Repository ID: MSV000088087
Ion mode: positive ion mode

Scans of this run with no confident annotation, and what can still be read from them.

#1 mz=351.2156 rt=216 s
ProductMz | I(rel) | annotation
81.0701 | 992 | C6H9+
93.0699 | 811 | C7H9+
95.0856 | 1073 | C7H11+
107.0858 | 953 | C8H11+
109.1014 | 925 | C8H13+
121.0651 | 1683 | C8H9O+
122.0966 | 702 | 
137.0601 | 5322 | C8H9O2+
146.0603 | 980 | 
149.0601 | 706 | C9H9O2+
159.0918 | 2607 | 
159.1169 | 730 | C12H15+ (C6H17NaO5 lost)
177.0913 | 1229 | C11H13O2+ (C7H19NaO3 lost)
180.1024 | 808 | 
182.1178 | 1833 | 
188.0711 | 4719 | 
205.0976 | 1769 | 
233.1538 | 938 | C15H21O2+ (C3H11NaO3 lost)
297.1847 | 975 | 
307.1444 | 857 | 
315.1955 | 736 | 
351.2146 | 10000 | C18H32NaO5+ (precursor)
Best ion formula, uncertain: C18H32NaO5+. This ion alone may not settle the call. Estimated probability 0.59.

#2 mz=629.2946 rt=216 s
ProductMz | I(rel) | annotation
126.0917 | 865 | C7H12NO+
132.0424 | 2360 | C6H7NNaO+
166.0862 | 770 | C9H12NO2+
180.1021 | 3386 | C10H14NO2+
181.1056 | 875 | 
184.0888 | 607 | 
191.0558 | 1310 | 
202.0844 | 8218 | C10H13NNaO2+
203.0875 | 896 | 
204.0634 | 3689 | C9H11NNaO3+
206.0791 | 1206 | C9H13NNaO3+
207.2508 | 661 | 
278.1721 | 701 | 
285.1945 | 743 | C16H26N2NaO+
303.1702 | 1635 | C17H23N2O3+
325.1521 | 3076 | 
327.1316 | 10000 | 
327.1661 | 692 | C14H23N4O5+
328.1363 | 1801 | 
329.1476 | 2308 | C16H22N2NaO4+
367.9736 | 671 | 
526.0873 | 692 | 
Best ion formula, uncertain: C33H42N4NaO7+. Estimated probability 0.56.

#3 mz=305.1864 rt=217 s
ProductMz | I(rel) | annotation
55.0547 | 202 | 
83.0857 | 395 | 
122.0966 | 3354 | C8H12N+ (C9H13NO3 lost)
126.0916 | 875 | C7H12NO+ (C10H13NO2 lost)
164.1072 | 1067 | C10H14NO+ (C7H11NO2 lost)
180.1022 | 2544 | C10H14NO2+ (C7H11NO lost)
181.1054 | 293 | 
182.1179 | 10000 | C10H16NO2+ (C7H9NO lost)
245.1649 | 237 | 
247.1806 | 1954 | C15H23N2O+ (C2H2O2 lost)
Best ion formula, uncertain: C17H25N2O3+. A better scan would help confirm this. Estimated probability 0.54.

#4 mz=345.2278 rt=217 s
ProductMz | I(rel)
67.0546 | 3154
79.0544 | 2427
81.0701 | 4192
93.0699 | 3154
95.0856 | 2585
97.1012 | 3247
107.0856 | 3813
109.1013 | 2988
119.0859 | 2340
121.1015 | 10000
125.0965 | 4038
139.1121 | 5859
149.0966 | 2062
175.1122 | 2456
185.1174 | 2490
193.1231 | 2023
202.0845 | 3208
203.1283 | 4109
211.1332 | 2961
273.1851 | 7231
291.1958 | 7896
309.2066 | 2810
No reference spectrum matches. No confident formula. Mass differences fit 2 H2O to 309.2066, 3 H2O to 291.1958. Low-mass fragments fit 139.1121 C9H15O+, 125.0965 C8H13O+, 121.1015 C9H13+, 119.0859 C9H11+, 109.1013 C8H13+, 107.0856 C8H11+, 97.1012 C7H13+, 95.0856 C7H11+, 93.0699 C7H9+, 81.0701 C6H9+, 79.0544 C6H7+, 67.0546 C5H7+.

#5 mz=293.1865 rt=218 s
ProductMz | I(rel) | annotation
55.0547 | 322 | 
81.0701 | 561 | C6H9+
83.0857 | 440 | C6H11+
93.0700 | 293 | 
95.0857 | 285 | 
105.0701 | 251 | 
107.0858 | 331 | 
108.0809 | 2849 | C7H10N+ (C9H15NO3 lost)
126.0917 | 669 | C7H12NO+ (C9H13NO2 lost)
129.0185 | 290 | 
133.0498 | 483 | 
133.1015 | 287 | 
150.0916 | 1636 | C9H12NO+ (C7H13NO2 lost)
157.0497 | 6084 | 
158.0533 | 275 | 
167.0897 | 316 | 
168.1021 | 10000 | C9H14NO2+ (C7H11NO lost)
168.1385 | 477 | C10H18NO+ (C6H7NO2 lost)
169.1055 | 1022 | 
203.0918 | 853 | 
275.1759 | 411 | C16H23N2O2+ (H2O lost)
293.1865 | 860 | C16H25N2O3+ (precursor)
Best ion formula, uncertain: C16H25N2O3+. A better scan would help confirm this. Estimated probability 0.88.

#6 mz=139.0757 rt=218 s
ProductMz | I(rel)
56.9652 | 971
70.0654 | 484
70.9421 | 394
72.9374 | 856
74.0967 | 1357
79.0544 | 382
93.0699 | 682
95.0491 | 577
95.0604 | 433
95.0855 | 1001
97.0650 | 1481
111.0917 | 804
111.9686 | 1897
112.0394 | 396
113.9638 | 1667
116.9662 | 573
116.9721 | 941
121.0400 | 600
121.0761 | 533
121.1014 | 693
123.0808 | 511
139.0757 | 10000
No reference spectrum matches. No confident formula. Mass differences fit C2H2O to 97.0650, CO2 to 95.0855, CH2O2 to 93.0699, C2H4O2 to 79.0544. Low-mass fragments fit 123.0808 C8H11O+, 97.0650 C6H9O+, 95.0855 C7H11+, 95.0604 C5H7N2+, 95.0491 C6H7O+, 93.0699 C7H9+, 79.0544 C6H7+, 74.0967 C4H12N+, 70.0654 C4H8N+.

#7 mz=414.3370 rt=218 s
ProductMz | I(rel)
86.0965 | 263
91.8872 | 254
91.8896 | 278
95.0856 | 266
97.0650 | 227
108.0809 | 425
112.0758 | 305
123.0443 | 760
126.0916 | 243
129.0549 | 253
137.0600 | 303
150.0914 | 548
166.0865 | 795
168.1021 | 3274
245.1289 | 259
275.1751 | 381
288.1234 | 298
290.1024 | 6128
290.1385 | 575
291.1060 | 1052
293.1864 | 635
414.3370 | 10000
Best ion formula, uncertain: C27H44NO2+. A better scan would help confirm this.

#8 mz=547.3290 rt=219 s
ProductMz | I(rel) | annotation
299.1755 | 10000 | C18H23N2O2+
300.1827 | 6079 | C18H24N2O2+•
301.1925 | 316 | 
422.2435 | 424 | C25H32N3O3+ (C7H11NO lost)
423.2507 | 414 | 
424.2592 | 496 | C25H34N3O3+ (C7H9NO lost)
425.2674 | 567 | 
547.3287 | 740 | C32H43N4O4+ (precursor)
Likely formula C32H42N4O4 ([M+H]+, ion C32H43N4O4+). Estimated probability 0.80.

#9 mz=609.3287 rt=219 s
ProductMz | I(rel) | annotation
124.0760 | 1082 | C7H10NO+
164.0706 | 259 | 
180.1022 | 10000 | C10H14NO2+
181.1055 | 867 | 
182.0815 | 219 | 
303.1704 | 2343 | C17H23N2O3+
304.1738 | 413 | 
317.1497 | 235 | 
Best ion formula, uncertain: C33H45N4O7+. Class: Tetrapyrroles and derivatives. Estimated probability 0.87.

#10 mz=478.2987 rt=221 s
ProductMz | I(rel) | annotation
104.1071 | 503 | C5H14NO+
380.3313 | 10000 | C27H42N+ (H2O4S lost)
381.3347 | 3159 | 
382.3465 | 427 | C27H44N+ (O4S lost)
398.3418 | 3516 | C27H44NO+ (SO3 lost)
399.3452 | 1012 | 
478.2986 | 4124 | C27H44NO4S+ (precursor)
Best ion formula, uncertain: C27H44NO4S+. Estimated probability 0.63.

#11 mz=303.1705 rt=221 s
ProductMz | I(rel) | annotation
124.0760 | 1737 | C7H10NO+ (C10H13NO2 lost)
138.0919 | 418 | C8H12NO+ (C9H11NO2 lost)
166.0866 | 250 | 
175.0757 | 672 | C11H11O2+ (C6H12N2O lost)
180.1022 | 10000 | C10H14NO2+ (C7H9NO lost)
181.1055 | 767 | 
251.1069 | 511 | 
269.1174 | 2106 | 
270.1211 | 275 | 
303.1705 | 363 | C17H23N2O3+ (precursor)
Best ion formula, uncertain: C17H23N2O3+. Estimated probability 0.53.

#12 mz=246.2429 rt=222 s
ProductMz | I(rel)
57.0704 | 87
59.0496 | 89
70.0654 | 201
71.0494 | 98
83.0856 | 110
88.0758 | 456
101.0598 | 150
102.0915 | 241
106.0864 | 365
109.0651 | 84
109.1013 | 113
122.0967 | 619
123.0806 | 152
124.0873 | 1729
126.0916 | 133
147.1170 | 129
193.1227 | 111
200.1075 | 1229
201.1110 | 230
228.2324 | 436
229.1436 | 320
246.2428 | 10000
The ion is C14H32NO2+.

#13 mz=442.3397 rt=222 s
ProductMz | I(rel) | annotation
57.0340 | 760 | C3H5O+
59.0496 | 10000 | C3H7O+
60.0530 | 321 | 
95.0855 | 213 | 
99.0806 | 224 | 
115.0755 | 341 | 
117.0912 | 2866 | C6H13O2+
118.0945 | 335 | 
175.1333 | 1072 | C9H19O3+
233.1750 | 395 | 
251.1853 | 206 | 
272.1282 | 3010 | 
273.1321 | 549 | 
Likely PPG (7), CC(O)COC(C)COC(C)COC(C)COC(C)COC(C)COC(C)CO (C21H44O8, [M+NH4]+). Class: Organooxygen compounds. Estimated probability 0.83.
Candidates for C21H44O8 [M+NH4]+, with the chance of each: 0.83 PPG (7), CC(O)COC(C)COC(C)COC(C)COC(C)COC(C)COC(C)CO; 0.03 CC(O)COCC(C)OCC(C)OCC(C)OCC(C)OCC(C)OCC(C)O; 0.14 not listed

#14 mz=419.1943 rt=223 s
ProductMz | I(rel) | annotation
81.0702 | 177 | C6H9+
83.0857 | 172 | C6H11+
86.0966 | 300 | C5H12N+
93.0701 | 194 | C7H9+
95.0855 | 173 | C7H11+
107.0855 | 248 | C8H11+
109.1014 | 227 | C8H13+
120.0811 | 284 | C8H10N+
121.1015 | 177 | C9H13+
126.0917 | 238 | C7H12NO+
135.1171 | 250 | C10H15+
146.0580 | 197 | C7H9NNaO+
146.0970 | 183 | C10H12N+
147.0656 | 1149 | C6H11O4+
188.0686 | 1304 | C9H11NNaO2+
294.1101 | 3997 | C16H17NNaO3+ (C7H11NO lost)
294.1356 | 200 | 
295.1145 | 947 | 
295.1437 | 543 | C18H19N2O2+ (C5H9NaO2 lost)
296.1264 | 225 | C16H19NNaO3+ (C7H9NO lost)
314.1555 | 191 | C22H20NO+ (CH8NNaO3 lost)
419.1943 | 10000 | C23H28N2NaO4+ (precursor)
Best ion formula, uncertain: C23H28N2NaO4+. Estimated probability 0.60.

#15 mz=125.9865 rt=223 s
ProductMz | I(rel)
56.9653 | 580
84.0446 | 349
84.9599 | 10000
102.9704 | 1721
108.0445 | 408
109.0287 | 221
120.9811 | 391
Reads as calcium adduct ion (CaC3H4NO2+). Estimated probability 0.65.
